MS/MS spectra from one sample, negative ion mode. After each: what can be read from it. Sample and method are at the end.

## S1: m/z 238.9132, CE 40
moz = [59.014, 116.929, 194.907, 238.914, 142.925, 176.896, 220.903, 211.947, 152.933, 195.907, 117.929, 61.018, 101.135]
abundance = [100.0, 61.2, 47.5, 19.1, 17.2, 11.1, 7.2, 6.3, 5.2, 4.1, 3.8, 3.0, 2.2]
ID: Reads as inorganic or metal-containing ion. The spectrum may be mixed. RT = 252 s

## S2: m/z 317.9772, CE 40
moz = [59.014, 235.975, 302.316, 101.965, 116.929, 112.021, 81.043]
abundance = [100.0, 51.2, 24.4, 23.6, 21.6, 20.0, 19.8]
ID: Reads as salt cluster ion (C6H11NO8PNaK-). RT = 252 s

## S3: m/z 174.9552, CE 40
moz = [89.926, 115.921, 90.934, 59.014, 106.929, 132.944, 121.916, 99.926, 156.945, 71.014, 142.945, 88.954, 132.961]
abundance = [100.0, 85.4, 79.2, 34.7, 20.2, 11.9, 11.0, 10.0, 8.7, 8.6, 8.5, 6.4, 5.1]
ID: Reads as inorganic or metal-containing ion. RT = 256 s

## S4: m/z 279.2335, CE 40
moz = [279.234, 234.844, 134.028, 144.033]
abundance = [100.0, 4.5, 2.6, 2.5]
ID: Tentative composition C18H31O2-. RT = 254 s

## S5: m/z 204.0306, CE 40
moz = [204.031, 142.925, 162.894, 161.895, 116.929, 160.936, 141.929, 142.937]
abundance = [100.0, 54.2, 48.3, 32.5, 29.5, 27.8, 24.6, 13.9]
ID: Reads as inorganic or metal-containing ion. RT = 253 s

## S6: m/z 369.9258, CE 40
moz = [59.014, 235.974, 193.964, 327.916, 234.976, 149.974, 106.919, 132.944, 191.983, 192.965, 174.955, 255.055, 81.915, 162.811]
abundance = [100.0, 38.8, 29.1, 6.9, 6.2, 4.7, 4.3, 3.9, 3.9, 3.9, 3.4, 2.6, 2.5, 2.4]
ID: Reads as inorganic or metal-containing ion. RT = 256 s

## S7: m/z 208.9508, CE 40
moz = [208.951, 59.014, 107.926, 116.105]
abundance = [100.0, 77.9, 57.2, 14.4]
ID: Reads as inorganic or metal-containing ion. A better scan would help confirm this. RT = 256 s

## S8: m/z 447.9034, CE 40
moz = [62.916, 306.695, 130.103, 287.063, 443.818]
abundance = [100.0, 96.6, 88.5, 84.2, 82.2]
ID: Reads as inorganic or metal-containing ion. RT = 254 s

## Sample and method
MS platform: Thermo Q Exactive HF hybrid Orbitrap
Run type: pooled QC
Run details: chromatography: Reversed phase; Thermo Hypersil GOLD aQ (100 x 2.1mm,1.9um); material: Brain cortex
Study: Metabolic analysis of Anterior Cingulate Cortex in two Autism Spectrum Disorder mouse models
